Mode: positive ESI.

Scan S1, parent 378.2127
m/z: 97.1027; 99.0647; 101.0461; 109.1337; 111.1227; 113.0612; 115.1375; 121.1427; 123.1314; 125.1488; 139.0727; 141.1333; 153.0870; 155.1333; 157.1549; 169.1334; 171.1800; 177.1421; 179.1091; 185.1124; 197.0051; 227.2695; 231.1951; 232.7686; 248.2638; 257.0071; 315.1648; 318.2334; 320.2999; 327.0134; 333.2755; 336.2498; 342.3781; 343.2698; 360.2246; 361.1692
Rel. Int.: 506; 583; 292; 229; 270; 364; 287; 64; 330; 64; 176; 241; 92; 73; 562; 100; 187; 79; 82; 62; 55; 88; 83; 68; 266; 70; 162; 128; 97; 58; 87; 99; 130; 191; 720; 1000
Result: Ion formula probably C17H32NO8+. This scan alone may not settle the call. Some main peaks are unassigned, so the spectrum may be mixed. Elutes at 194 s.

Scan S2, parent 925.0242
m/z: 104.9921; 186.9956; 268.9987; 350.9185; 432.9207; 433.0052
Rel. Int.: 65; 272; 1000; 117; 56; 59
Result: Probably not a sample metabolite as such: salt cluster ion, C22H33O22Na12+. Elutes at 165 s.

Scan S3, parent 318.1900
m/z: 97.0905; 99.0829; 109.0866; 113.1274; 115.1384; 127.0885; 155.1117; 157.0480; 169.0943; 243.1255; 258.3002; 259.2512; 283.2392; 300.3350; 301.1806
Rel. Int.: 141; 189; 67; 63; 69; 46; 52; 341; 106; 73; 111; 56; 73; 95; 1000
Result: The ion is C15H28NO6+. This scan alone may not settle the call. Elutes at 209 s.

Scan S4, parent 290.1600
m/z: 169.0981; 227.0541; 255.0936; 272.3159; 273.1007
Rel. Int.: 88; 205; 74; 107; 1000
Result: The ion is C13H24NO6+. This scan alone may not settle the call. Some main peaks are unassigned, so the spectrum may be mixed. Elutes at 202 s.

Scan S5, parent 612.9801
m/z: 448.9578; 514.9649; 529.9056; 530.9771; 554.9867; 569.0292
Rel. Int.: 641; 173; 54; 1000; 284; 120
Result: Reads as inorganic or metal-containing ion. Elutes at 164 s.

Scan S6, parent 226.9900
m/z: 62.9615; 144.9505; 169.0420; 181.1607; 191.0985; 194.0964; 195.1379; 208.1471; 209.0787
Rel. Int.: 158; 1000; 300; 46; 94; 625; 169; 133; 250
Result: Reads as inorganic or metal-containing ion. This scan alone may not settle the call. Elutes at 167 s.

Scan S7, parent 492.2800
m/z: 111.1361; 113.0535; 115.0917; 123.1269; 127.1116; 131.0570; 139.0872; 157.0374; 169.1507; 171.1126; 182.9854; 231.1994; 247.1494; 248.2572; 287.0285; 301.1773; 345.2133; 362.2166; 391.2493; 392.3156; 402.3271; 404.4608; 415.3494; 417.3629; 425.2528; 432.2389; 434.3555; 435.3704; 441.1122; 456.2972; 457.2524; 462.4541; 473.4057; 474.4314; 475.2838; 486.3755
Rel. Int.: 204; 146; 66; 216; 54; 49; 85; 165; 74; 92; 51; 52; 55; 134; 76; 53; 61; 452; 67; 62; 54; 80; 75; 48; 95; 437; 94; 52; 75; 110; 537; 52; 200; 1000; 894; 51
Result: The ion is C23H42NO10+. This scan alone may not settle the call. Elutes at 180 s.

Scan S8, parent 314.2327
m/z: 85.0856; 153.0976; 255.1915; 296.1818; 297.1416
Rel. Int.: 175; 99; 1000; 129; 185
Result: Ion formula probably C17H32NO4+. This scan alone may not settle the call. Elutes at 190 s.

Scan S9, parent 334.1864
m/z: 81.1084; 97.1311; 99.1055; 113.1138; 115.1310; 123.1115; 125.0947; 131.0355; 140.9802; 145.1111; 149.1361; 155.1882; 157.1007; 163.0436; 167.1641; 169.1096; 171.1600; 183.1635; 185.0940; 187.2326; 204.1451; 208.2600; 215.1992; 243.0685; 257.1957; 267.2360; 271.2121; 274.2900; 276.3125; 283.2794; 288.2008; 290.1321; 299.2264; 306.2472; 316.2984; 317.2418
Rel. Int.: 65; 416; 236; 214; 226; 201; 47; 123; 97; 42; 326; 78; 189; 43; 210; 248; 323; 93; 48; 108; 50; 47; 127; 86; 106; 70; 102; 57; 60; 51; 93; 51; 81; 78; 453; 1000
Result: Ion formula probably C15H28NO7+. This scan alone may not settle the call. Elutes at 197 s.

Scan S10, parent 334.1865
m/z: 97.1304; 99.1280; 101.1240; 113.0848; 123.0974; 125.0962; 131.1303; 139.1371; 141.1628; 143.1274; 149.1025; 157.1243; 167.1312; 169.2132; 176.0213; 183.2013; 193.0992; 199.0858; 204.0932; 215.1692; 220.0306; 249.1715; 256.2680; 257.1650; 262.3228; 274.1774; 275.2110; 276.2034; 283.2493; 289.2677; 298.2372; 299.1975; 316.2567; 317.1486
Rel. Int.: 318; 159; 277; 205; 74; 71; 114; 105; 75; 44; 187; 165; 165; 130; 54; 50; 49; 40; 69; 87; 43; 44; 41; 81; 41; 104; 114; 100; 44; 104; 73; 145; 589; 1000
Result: Ion formula probably C15H28NO7+. This scan alone may not settle the call. Elutes at 177 s.

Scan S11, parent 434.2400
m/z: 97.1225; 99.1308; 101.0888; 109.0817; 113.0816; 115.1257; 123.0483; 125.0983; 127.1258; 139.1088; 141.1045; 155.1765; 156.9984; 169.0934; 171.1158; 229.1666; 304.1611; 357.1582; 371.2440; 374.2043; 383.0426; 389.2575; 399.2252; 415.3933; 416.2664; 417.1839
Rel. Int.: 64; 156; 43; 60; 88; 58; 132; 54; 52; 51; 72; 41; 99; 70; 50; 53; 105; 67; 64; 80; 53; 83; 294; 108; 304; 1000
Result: Ion formula probably C20H36NO9+. This scan alone may not settle the call. Elutes at 203 s.

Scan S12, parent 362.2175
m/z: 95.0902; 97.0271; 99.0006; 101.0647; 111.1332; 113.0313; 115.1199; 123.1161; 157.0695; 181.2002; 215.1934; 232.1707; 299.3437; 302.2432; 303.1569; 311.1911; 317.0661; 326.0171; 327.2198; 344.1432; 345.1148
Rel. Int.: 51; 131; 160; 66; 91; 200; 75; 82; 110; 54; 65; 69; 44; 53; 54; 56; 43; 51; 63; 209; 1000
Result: Ion formula probably C17H32NO7+. This scan alone may not settle the call. Elutes at 217 s.

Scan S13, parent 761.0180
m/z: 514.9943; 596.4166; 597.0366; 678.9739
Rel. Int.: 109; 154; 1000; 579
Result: Probably not a sample metabolite as such: salt cluster ion, C18H27O18Na10+. This scan alone may not settle the call. Elutes at 162 s.

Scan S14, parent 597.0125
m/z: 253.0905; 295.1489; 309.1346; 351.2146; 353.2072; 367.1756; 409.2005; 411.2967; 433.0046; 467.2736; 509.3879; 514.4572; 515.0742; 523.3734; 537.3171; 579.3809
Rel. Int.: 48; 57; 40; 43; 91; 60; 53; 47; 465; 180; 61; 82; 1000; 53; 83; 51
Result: Probably not a sample metabolite as such: salt cluster ion, C14H21O14Na8+. This scan alone may not settle the call. Elutes at 170 s.

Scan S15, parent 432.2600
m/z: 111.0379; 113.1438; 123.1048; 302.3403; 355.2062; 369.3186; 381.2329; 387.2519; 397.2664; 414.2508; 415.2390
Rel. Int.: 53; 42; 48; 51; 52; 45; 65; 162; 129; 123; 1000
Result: Ion formula probably C22H34N5O4+. Elutes at 201 s.

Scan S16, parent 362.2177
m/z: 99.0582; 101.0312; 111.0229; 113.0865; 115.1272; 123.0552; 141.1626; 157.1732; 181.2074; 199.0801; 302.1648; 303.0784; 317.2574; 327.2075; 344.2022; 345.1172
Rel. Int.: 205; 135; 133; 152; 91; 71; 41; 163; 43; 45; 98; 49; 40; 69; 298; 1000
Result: Ion formula probably C17H32NO7+. This scan alone may not settle the call. Elutes at 194 s.

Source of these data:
Sample origin: Homo sapiens
Acquired on: LTQ Velos ETD
Method: LC-MS/MS lipidomics, positive mode
Clinical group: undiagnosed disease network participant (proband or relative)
Material: blood plasma
Project: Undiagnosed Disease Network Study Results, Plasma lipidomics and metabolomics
